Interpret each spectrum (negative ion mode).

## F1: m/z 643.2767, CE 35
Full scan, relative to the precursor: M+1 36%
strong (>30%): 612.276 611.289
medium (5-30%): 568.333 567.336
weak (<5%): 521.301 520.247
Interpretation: Tentative composition C35H39N4O8-. A better scan would help confirm this. Elutes at 60.7 min.

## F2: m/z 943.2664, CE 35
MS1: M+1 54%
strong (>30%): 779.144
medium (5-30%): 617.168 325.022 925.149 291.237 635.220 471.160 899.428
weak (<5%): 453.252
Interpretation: Tentative composition C48H47O20-. Elutes at 60.7 min.
Fragment ions: 779.144: C37H31O19- | 617.168: C33H29O12- | 471.160: C32H23O4-

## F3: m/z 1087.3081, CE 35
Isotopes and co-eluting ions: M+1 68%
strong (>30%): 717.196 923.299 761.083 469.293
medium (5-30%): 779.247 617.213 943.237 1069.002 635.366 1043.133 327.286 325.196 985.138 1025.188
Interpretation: Tentative composition C54H55O24-. Elutes at 60.7 min.
Fragment ions: 923.299: C46H51O20- | 761.083: C32H25O22- | 717.196: C41H33O12- | 325.196: C25H25-

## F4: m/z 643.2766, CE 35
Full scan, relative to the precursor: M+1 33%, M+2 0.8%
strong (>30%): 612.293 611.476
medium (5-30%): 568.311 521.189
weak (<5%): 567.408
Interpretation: Tentative composition C35H39N4O8-. A better scan would help confirm this. Some main peaks are unassigned, so the spectrum may be mixed. Elutes at 60.7 min.

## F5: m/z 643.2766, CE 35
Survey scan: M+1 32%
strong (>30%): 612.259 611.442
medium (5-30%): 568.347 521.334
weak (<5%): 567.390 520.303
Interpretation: Tentative composition C35H39N4O8-. A better scan would help confirm this. Elutes at 60.8 min.
Fragment ions: 612.259: C34H36N4O7-•
Chance of each structure for C35H40N4O8 [M-H]-: C=CC1=C(C)C(Cc2[nH]c(C3c4[nH]c(Cc5[nH]c(C=O)c(C)c5CCO)c(C)c4C(=O)C3C(=O)OC)c(CCC(=O)O)c2C)NC1=O 0.19 | C=CC1=C(C)C(CC2=NC(=C3c4[nH]c(Cc5[nH]c(C=O)c(C)c5CCO)c(C)c4C(=O)C3C(=O)OC)C(CCC(=O)O)C2C)NC1=O 0.05 | none of these 0.76

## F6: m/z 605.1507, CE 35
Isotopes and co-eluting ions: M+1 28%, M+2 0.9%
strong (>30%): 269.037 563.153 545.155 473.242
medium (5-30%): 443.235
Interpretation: Composition C28H29O15-; not identified further. A better scan would help confirm this. Some main peaks are unassigned, so the spectrum may be mixed. Elutes at 60.8 min.

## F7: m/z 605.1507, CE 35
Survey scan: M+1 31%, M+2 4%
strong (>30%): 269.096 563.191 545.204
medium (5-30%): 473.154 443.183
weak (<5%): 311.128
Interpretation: Tentative composition C28H29O15-. A better scan would help confirm this. Some main peaks are unassigned, so the spectrum may be mixed. Elutes at 60.9 min.

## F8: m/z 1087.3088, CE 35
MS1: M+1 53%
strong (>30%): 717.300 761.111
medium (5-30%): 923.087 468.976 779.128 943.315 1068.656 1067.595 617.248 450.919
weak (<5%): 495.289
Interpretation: Tentative composition C54H55O24-. Elutes at 61.2 min.
Fragment ions: 617.248: C28H41O15- | 495.289: C34H39O3- | 468.976: C13H9O19-

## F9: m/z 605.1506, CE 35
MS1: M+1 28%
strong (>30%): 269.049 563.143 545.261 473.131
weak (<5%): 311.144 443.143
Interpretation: C28H29O15-; most likely C28H30O15 as [M-H]-. No structure assigned. Elutes at 61.3 min.

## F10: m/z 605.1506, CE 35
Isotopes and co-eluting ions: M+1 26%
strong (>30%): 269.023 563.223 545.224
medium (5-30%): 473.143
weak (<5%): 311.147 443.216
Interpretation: Composition C28H29O15-; not identified further. A better scan would help confirm this. Elutes at 61.3 min.

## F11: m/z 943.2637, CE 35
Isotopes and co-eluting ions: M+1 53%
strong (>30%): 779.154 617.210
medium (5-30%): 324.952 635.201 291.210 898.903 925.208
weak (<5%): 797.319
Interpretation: Tentative composition C48H47O20-. A better scan would help confirm this. Elutes at 61.5 min.

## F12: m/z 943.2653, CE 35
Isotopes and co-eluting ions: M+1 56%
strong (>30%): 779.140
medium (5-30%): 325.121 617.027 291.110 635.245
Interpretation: Tentative composition C48H47O20-. A better scan would help confirm this. Elutes at 61.6 min.

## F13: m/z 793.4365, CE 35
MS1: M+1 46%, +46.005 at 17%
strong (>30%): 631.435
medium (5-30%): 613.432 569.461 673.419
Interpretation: Tentative composition C42H65O14-. A better scan would help confirm this. Elutes at 61.7 min.
Fragment ions: 673.419: C35H61O12- | 613.432: C34H61O9-

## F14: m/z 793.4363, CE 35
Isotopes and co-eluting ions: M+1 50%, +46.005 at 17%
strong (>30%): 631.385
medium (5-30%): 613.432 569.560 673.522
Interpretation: Tentative composition C42H65O14-. Elutes at 61.7 min.
Fragment ions: 631.385: C36H55O9- | 613.432: C34H61O9-

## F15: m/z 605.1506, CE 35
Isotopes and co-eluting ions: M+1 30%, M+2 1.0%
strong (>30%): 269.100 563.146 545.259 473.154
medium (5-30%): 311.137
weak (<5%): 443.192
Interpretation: Tentative composition C28H29O15-. A better scan would help confirm this. Elutes at 61.7 min.

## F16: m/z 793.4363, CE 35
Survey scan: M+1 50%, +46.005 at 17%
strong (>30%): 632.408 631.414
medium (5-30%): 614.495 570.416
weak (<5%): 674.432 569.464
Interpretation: [M-H]- of C42H66O14; a weak lead is Wedelin, CC1(C)CCC2(C(=O)OC3OC(CO)C(O)C(O)C3O)CCC3(C)C(=CCC4C5(C)CCC(OC6OC(C(=O)O)C(O)C(O)C6O)C(C)(C)C5CCC43C)C2C1 or something close to it. A better scan would help confirm this. Elutes at 61.7 min.
Fragment ions: 632.408: C40H56O6-•
Chance of each structure for C42H66O14 [M-H]-: Wedelin, CC1(C)CCC2(C(=O)OC3OC(CO)C(O)C(O)C3O)CCC3(C)C(=CCC4C5(C)CCC(OC6OC(C(=O)O)C(O)C(O)C6O)C(C)(C)C5CCC43C)C2C1 0.14 | none of these 0.86

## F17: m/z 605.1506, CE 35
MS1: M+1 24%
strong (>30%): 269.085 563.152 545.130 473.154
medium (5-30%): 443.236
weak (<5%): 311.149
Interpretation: Tentative composition C28H29O15-. A better scan would help confirm this. Some main peaks are unassigned, so the spectrum may be mixed. Elutes at 61.8 min.

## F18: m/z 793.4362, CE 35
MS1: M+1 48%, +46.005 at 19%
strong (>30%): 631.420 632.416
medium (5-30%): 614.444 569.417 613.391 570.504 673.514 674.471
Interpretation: [M-H]- of C42H66O14; a weak lead is Wedelin, CC1(C)CCC2(C(=O)OC3OC(CO)C(O)C(O)C3O)CCC3(C)C(=CCC4C5(C)CCC(OC6OC(C(=O)O)C(O)C(O)C6O)C(C)(C)C5CCC43C)C2C1 or something close to it. Class: Prenol lipids. A better scan would help confirm this. Elutes at 61.8 min.
Fragment ions: 632.416: C33H60O11-• | 631.420: C37H59O8- | 613.391: C40H53O5-
Chance of each structure for C42H66O14 [M-H]-: Wedelin, CC1(C)CCC2(C(=O)OC3OC(CO)C(O)C(O)C3O)CCC3(C)C(=CCC4C5(C)CCC(OC6OC(C(=O)O)C(O)C(O)C6O)C(C)(C)C5CCC43C)C2C1 0.14 | none of these 0.86

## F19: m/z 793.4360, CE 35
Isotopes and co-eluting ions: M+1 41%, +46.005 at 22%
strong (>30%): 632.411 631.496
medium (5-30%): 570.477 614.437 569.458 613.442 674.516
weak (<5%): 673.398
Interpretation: [M-H]- of C42H66O14; a weak lead is Wedelin, CC1(C)CCC2(C(=O)OC3OC(CO)C(O)C(O)C3O)CCC3(C)C(=CCC4C5(C)CCC(OC6OC(C(=O)O)C(O)C(O)C6O)C(C)(C)C5CCC43C)C2C1 or something close to it. Class: Prenol lipids. A better scan would help confirm this. Elutes at 61.8 min.
Fragment ions: 673.398: C38H57O10- | 632.411: C40H56O6-• | 569.458: C37H61O4-
Chance of each structure for C42H66O14 [M-H]-: Wedelin, CC1(C)CCC2(C(=O)OC3OC(CO)C(O)C(O)C3O)CCC3(C)C(=CCC4C5(C)CCC(OC6OC(C(=O)O)C(O)C(O)C6O)C(C)(C)C5CCC43C)C2C1 0.14 | none of these 0.86

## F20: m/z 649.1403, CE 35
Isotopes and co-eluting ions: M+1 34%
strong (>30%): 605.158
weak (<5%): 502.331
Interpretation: Ranked ion formulas (unconfirmed): C40H26O7P- (score 0.11, explains 49%); C21H35N2O17P2- (score 0.11, explains 49%). Elutes at 61.9 min.

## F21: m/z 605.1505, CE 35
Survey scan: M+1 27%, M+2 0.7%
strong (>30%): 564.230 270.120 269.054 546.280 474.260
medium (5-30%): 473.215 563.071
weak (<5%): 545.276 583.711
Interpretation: Tentative composition C28H29O15-. A better scan would help confirm this. Some main peaks are unassigned, so the spectrum may be mixed. Elutes at 62.1 min.

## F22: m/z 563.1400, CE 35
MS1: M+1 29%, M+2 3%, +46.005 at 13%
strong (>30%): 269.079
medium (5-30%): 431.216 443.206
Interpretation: Composition C26H27O14-; not identified further. A better scan would help confirm this. Some main peaks are unassigned, so the spectrum may be mixed. Elutes at 62.1 min.

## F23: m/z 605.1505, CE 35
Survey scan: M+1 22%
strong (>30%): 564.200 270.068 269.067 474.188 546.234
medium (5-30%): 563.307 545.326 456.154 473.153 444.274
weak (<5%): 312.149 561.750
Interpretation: Tentative composition C28H29O15-. Some main peaks are unassigned, so the spectrum may be mixed. Elutes at 62.2 min.

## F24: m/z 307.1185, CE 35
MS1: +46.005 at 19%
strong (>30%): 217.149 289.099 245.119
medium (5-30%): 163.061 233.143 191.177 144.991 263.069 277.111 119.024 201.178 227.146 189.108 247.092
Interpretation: Tentative composition C16H19O6-. Some main peaks are unassigned, so the spectrum may be mixed. Elutes at 62.4 min.

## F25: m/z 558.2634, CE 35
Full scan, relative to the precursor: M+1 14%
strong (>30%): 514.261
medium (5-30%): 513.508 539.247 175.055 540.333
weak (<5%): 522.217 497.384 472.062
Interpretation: Unassigned. Elutes at 62.4 min.

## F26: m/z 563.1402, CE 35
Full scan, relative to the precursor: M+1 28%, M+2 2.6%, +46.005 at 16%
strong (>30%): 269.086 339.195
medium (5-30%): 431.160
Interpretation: Tentative composition C26H27O14-. A better scan would help confirm this. Elutes at 62.5 min.

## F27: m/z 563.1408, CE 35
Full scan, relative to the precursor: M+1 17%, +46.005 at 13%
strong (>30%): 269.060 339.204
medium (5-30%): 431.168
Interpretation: Tentative composition C26H27O14-. A better scan would help confirm this. Elutes at 62.5 min.
Chance of each structure for C26H28O14 [M-H]-: Schaftoside, O=c1cc(-c2ccc(O)cc2)oc2c(C3OCC(O)C(O)C3O)c(O)c(C3OC(CO)C(O)C(O)C3O)c(O)c12 0.11 | none of these 0.89

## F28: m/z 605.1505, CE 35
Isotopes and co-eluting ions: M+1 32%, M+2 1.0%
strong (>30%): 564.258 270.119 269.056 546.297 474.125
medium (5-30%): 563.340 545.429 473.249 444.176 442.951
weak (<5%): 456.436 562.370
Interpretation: Tentative composition C28H29O15-. A better scan would help confirm this. Some main peaks are unassigned, so the spectrum may be mixed. Elutes at 62.6 min.

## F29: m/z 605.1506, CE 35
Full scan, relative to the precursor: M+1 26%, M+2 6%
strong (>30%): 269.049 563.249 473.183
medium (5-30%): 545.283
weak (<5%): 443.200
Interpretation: Tentative composition C28H29O15-. A better scan would help confirm this. Elutes at 62.6 min.

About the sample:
Listed for the study as a whole: Petroselinum crispum, blank sample
Instrument: LTQ-FT (Thermo Fisher Scientific)
Sample: treatment: greenhouse grown; tissue: shoot; cultivar: Paramount; organism: Petroselinum crispum
Data set: LC-MS analysis of parsley
